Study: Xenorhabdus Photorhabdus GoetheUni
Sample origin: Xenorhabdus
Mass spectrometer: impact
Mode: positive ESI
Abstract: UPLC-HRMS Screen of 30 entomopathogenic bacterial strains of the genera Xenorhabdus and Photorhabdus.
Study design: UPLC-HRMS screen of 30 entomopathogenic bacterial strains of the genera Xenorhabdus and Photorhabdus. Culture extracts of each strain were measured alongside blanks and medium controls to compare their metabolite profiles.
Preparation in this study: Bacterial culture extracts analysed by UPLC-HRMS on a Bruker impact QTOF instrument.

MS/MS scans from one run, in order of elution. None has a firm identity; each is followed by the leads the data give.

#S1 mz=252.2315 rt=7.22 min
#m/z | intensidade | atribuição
96.0789 | 0.152 | C6H10N+
110.0948 | 0.262 | C7H12N+
122.0949 | 0.145 | C8H12N+
124.1105 | 0.859 | C8H14N+
137.0950 | 0.127 | C9H13O+
234.2212 | 0.437 | C16H28N+ (H2O lost)
235.2054 | 0.225 | C16H27O+ (NH3 lost)
236.2369 | 1.000 | 
237.2403 | 0.150 | 
252.2317 | 0.212 | precursor
Annotation: Tentative composition C16H30NO+.

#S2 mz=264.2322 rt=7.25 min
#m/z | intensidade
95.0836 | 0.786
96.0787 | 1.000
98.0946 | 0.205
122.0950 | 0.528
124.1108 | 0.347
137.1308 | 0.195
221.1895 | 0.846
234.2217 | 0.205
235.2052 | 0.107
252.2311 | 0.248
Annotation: Mass differences fit CH2O to 234.2217. Formula candidates: C17H30NO+ (97% of fragment height). Assuming C17H30NO+: peaks explained: 235.2052 C16H27O+, 234.2217 C16H28N+, 221.1895 C15H25O+, 137.1308 C10H17+, 124.1108 C8H14N+, 122.0950 C8H12N+, 98.0946 C6H12N+, 96.0787 C6H10N+, 95.0836 C7H11+.

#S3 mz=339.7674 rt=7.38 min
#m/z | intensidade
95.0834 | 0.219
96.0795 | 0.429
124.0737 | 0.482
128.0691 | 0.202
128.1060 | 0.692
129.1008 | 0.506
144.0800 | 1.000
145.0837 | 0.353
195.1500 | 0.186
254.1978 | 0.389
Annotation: Unknown.
